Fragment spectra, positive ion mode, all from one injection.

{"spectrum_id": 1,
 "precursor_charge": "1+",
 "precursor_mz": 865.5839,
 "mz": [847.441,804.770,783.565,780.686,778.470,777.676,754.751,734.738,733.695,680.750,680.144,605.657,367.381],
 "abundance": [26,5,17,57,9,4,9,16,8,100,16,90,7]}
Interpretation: Best ion formula, uncertain: C45H86O13P+. Another ion of the same compound would help confirm this. Some main peaks are unassigned, so the spectrum may be mixed. It comes off at 1128 s.

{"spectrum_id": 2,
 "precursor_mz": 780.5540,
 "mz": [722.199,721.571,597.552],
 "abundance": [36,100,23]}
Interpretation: Composition C42H80NNaO8P+; not identified further. This scan alone may not settle the call. Some main peaks are unassigned, so the spectrum may be mixed. It comes off at 1135 s.

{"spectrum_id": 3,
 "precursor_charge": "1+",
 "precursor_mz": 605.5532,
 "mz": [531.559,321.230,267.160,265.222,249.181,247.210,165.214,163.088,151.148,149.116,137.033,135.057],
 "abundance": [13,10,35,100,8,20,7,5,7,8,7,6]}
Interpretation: Composition C39H73O4+; not identified further. This scan alone may not settle the call. Some main peaks are unassigned, so the spectrum may be mixed. It comes off at 1136 s.

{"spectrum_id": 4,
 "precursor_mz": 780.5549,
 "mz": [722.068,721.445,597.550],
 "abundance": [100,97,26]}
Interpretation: Best ion formula, uncertain: C42H80NNaO8P+. This scan alone may not settle the call. Some main peaks are unassigned, so the spectrum may be mixed. It comes off at 1144 s.

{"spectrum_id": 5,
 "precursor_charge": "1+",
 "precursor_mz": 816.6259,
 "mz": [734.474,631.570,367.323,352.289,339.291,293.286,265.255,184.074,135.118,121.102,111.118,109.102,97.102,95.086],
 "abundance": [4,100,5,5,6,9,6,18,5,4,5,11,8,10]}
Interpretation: Low-mass fragments fit 135.118 C10H15+, 109.102 C8H13+, 97.102 C7H13+, 95.086 C7H11+. Formula: undetermined. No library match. It comes off at 1147 s.

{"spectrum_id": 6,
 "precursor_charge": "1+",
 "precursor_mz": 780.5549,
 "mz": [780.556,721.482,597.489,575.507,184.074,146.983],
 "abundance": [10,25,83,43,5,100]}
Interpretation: Likely formula C42H80NO8P ([M+Na]+, ion C42H80NNaO8P+). Likely class: Glycerophospholipids. Confidence 0.83. It comes off at 1152 s.
Peak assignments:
- 780.556 C42H80NNaO8P+ (precursor)
- 721.482 C39H71NaO8P+ (C3H9N lost)
- 575.507 C37H67O4+
- 146.983 C2H5NaO4P+

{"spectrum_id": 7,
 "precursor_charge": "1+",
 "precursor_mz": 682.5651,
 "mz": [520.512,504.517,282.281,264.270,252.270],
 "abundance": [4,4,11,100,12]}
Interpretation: Likely the lipid HexCer 34:1;O2 (C40H77NO8, [M+H-H2O]+). Confidence 0.81. It comes off at 1152 s.
Peak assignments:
- 520.512 C34H66NO2+
- 504.517 C34H66NO+
- 282.281 C18H36NO+
- 264.270 C18H34N+
- 252.270 C17H34N+

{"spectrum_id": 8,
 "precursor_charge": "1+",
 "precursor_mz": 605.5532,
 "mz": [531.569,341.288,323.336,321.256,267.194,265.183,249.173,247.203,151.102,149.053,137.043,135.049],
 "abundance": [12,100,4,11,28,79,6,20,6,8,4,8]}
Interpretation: Best ion formula, uncertain: C39H73O4+. Some main peaks are unassigned, so the spectrum may be mixed. It comes off at 1155 s.

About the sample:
Sample origin: Homo sapiens
MS platform: LTQ Orbitrap Velos
Study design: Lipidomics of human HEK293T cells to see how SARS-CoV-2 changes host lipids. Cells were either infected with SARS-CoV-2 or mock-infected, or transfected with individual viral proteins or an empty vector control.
Strain: HEK293T
Treatment: viral protein S plasmid
Time: 48 h
Material: cells
Title: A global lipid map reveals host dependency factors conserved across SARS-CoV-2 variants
